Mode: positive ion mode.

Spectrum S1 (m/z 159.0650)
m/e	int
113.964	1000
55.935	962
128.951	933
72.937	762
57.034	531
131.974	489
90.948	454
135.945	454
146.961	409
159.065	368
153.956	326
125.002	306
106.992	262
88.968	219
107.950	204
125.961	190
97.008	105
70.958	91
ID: Tentative composition C7H11O4+. This scan alone may not settle the call. Some main peaks are unassigned, so the spectrum may be mixed. RT = 1.7 min

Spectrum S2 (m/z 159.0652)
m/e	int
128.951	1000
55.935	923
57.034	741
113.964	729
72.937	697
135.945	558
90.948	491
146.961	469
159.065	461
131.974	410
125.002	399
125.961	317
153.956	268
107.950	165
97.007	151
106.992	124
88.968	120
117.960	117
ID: Tentative composition C7H11O4+. This scan alone may not settle the call. Some main peaks are unassigned, so the spectrum may be mixed. RT = 2.2 min

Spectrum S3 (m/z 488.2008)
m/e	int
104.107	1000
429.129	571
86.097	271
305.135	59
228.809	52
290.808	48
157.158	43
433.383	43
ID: Losses from the precursor: C3H9N to 429.129. Low-mass fragments fit 104.107 C5H14NO+, 86.097 C5H12N+. Candidate ion formulas, none certain: C26H35NO4PS+ (score 0.09, explains 76%). RT = 2.5 min

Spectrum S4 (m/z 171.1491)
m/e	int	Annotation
171.149	1000	precursor
89.071	960	C3H9N2O+ loss of C6H10
148.977	622
72.045	616	C3H6NO+ loss of C6H13N
130.966	269
83.085	183	C6H11+ loss of C3H8N2O
89.940	165
107.950	70
129.069	42
ID: [M+H]+ of C9H18N2O; best candidate, uncertain: 3-Cyclohexyl-1,1-dimethylurea, CN(C)C(=O)NC1CCCCC1. (p = 0.59). RT = 2.0 min.
Structure candidates for C9H18N2O [M+H]+, most likely first: 3-Cyclohexyl-1,1-dimethylurea, CN(C)C(=O)NC1CCCCC1, p=59% | other, p=41%

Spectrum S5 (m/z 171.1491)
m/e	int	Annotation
89.071	1000	C3H9N2O+ loss of C6H10
171.149	984	precursor
148.977	904
72.045	669	C3H6NO+ loss of C6H13N
130.966	488
89.940	191
107.951	176
83.086	152	C6H11+ loss of C3H8N2O
125.961	76
148.018	51
143.086	46
130.007	42
ID: [M+H]+ of C9H18N2O; best candidate, uncertain: 3-Cyclohexyl-1,1-dimethylurea, CN(C)C(=O)NC1CCCCC1. (p = 0.60). RT = 2.5 min.
Structure candidates for C9H18N2O [M+H]+, most likely first: 3-Cyclohexyl-1,1-dimethylurea, CN(C)C(=O)NC1CCCCC1, p=60% | other, p=40%

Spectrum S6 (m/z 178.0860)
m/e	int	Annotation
160.075	1000	C10H10NO+ loss of H2O
178.086	257	precursor
119.049	174	C8H7O+ loss of C2H5NO
172.952	41
ID: [M+H]+ of C10H11NO2, probably 5-Hydroxytryptophol, OCCc1c[nH]c2ccc(O)cc12. (p = 0.74). RT = 1.8 min.
Structure candidates for C10H11NO2 [M+H]+, most likely first: 5-Hydroxytryptophol, OCCc1c[nH]c2ccc(O)cc12, p=74% | other, p=26%

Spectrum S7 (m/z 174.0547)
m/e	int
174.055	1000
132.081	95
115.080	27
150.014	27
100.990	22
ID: Tentative composition C10H8NO2+. RT = 1.9 min

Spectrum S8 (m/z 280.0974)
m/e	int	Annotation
280.097	1000	precursor
130.977	186	C2H4NaO3S+
176.143	82	C12H18N+
209.927	32
53.029	32
68.081	32
123.843	31
ID: Tentative composition C12H19NNaO3S+. (p = 0.58). RT = 2.4 min

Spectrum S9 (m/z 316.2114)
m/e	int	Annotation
102.091	1000	C5H12NO+
316.211	232	precursor
123.117	198	C9H15+
81.070	68	C6H9+
ID: Ion C16H30NO5+, likely [M+H]+ of C16H29NO5; structure open. Class: Fatty Acyls. (p = 0.90). RT = 2.0 min.
Structure candidates for C16H29NO5 [M+H]+, most likely first: COC(=O)CCC(=O)OCCN1C(C)(C)CC(O)CC1(C)C, p=11% | CC1(C)CC(OC(=O)CCCC(=O)O)CC(C)(C)N1CCO (in silico), p=3% | COC(=O)CCC(=O)OC1CC(C)(C)N(CCO)C(C)(C)C1 (in silico), p=3% | other, p=83%

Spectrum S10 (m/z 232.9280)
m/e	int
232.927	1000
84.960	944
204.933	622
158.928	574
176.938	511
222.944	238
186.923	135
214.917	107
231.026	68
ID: Likely inorganic or metal-containing ion. (p = 0.80). RT = 1.8 min

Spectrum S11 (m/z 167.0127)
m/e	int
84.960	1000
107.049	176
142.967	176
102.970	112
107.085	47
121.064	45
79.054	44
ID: Reads as calcium adduct ion (CaC5H7N2O2+). (p = 0.86). RT = 2.5 min

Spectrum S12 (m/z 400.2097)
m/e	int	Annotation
184.073	1000	C5H15NO4P+
104.107	932	C5H14NO+
400.209	204	precursor
86.097	168	C5H12N+
382.201	78
124.999	48	C2H6O4P+
ID: A weak lead: LPC 8:0;O, C16H34NO8P, [M+H]+. (p = 0.62). RT = 2.2 min

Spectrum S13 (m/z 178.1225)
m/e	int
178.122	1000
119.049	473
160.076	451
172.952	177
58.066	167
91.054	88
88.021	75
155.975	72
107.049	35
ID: The ion is C11H16NO+. This scan alone may not settle the call. RT = 2.0 min

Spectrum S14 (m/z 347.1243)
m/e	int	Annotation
347.122	1000	precursor
136.062	782
284.091	647	C16H14NO4+ loss of CH5NO2
287.103	347	C15H15N2O4+ loss of C2H4O2
208.060	321	C10H10NO4+
226.087	255	C14H12NO2+
241.097	242	C14H13N2O2+
268.096	221	C16H14NO3+ loss of CH5NO3
301.117	220
137.046	135
182.081	118	C9H12NO3+
166.050	118	C8H8NO3+
256.097	113	C15H14NO3+ loss of C2H5NO3
240.102	108	C15H14NO2+
312.087	106	C17H14NO5+ loss of H2O + NH3
164.071	102	C9H10NO2+
138.055	83	C7H8NO2+
269.092	81	C15H13N2O3+ loss of C2H6O3
ID: Tentative composition C17H19N2O6+. (p = 0.84). RT = 2.5 min

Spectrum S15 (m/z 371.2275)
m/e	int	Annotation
89.060	1000	C4H9O2+
133.086	480	C6H13O3+
177.112	90	C8H17O4+
ID: [M+H]+ of C16H34O9; best candidate, uncertain: Octaethylene glycol, OCCOCCOCCOCCOCCOCCOCCOCCO. Class: Organooxygen compounds. (p = 0.53). RT = 2.5 min.
Structure candidates for C16H34O9 [M+H]+, most likely first: Octaethylene glycol, OCCOCCOCCOCCOCCOCCOCCOCCO, p=53% | other, p=47%

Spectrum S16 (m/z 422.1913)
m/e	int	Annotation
104.107	1000	C5H14NO+
363.116	599	C13H25NaO8P+ loss of C3H9N
86.096	223	C5H12N+
146.982	135	C2H5NaO4P+
422.191	118	precursor
217.144	81
137.045	78
184.072	60
167.126	57
222.990	55
55.032	49
60.949	47
ID: A weak lead: LPC 8:0;O, C16H34NO8P, [M+Na]+. (p = 0.81). RT = 2.2 min

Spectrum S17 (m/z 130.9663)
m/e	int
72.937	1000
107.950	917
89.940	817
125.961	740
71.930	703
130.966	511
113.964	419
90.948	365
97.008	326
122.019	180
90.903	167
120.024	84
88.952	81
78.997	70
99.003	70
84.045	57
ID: Reads as iron adduct ion (FeC2H5NO2+). (p = 0.97). RT = 2.2 min

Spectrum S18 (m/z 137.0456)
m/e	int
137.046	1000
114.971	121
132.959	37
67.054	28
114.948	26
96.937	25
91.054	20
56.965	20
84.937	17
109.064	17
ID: Tentative composition C5H5N4O+. This spectrum alone may not be enough to confirm it. RT = 1.8 min

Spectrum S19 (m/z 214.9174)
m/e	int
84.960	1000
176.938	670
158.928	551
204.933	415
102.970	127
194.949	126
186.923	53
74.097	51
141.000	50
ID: Likely inorganic or metal-containing ion. (p = 0.80). RT = 1.8 min

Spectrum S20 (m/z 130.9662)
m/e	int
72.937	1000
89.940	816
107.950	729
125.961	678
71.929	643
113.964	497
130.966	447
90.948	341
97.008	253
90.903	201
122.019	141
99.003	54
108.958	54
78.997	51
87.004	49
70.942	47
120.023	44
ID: Reads as iron adduct ion (FeC2H5NO2+). (p = 0.97). RT = 1.7 min

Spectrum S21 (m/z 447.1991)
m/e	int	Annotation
447.199	1000	precursor
315.105	149	C13H16N4NaO4+
179.068	51	C8H12NaO3+
86.097	26	C5H12N+
221.117	26	C13H17O3+
75.903	20
ID: Tentative composition C23H28N4NaO4+. (p = 0.64). RT = 2.5 min

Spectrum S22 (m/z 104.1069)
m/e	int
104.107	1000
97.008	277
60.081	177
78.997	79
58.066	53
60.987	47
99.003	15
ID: The ion is C5H14NO+. RT = 2.3 min

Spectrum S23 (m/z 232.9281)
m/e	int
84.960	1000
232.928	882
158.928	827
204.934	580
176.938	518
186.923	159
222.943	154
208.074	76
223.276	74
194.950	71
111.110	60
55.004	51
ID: Likely inorganic or metal-containing ion. (p = 0.80). RT = 2.4 min

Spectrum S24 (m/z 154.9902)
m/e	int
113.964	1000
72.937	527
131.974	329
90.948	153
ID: Likely inorganic or metal-containing ion. (p = 0.80). RT = 2.1 min

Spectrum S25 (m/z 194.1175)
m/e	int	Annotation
194.117	1000	precursor
135.044	623	C8H7O2+ loss of C3H9N
58.066	187	C3H8N+
107.049	32	C7H7O+ loss of C4H9NO
ID: [M]+ of C11H16NO2; best candidate, uncertain: (4-carboxyphenyl)methyl-trimethylazanium, C[N+](C)(C)Cc1ccc(C(=O)O)cc1. (p = 0.58). RT = 2.1 min.
Structure candidates for C11H16NO2 [M]+, most likely first: (4-carboxyphenyl)methyl-trimethylazanium, C[N+](C)(C)Cc1ccc(C(=O)O)cc1, p=58% | (3-carboxyphenyl)methyl-trimethylazanium, C[N+](C)(C)Cc1cccc(C(=O)O)c1, p=6% | other, p=36%

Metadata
Organism or sample type: Mus musculus
Instrument: Q Exactive
Preparation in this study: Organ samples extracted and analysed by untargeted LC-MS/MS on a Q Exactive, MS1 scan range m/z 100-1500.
Material: heart
Sex: female
Project: ABX 3D Mouse Plates 22-28
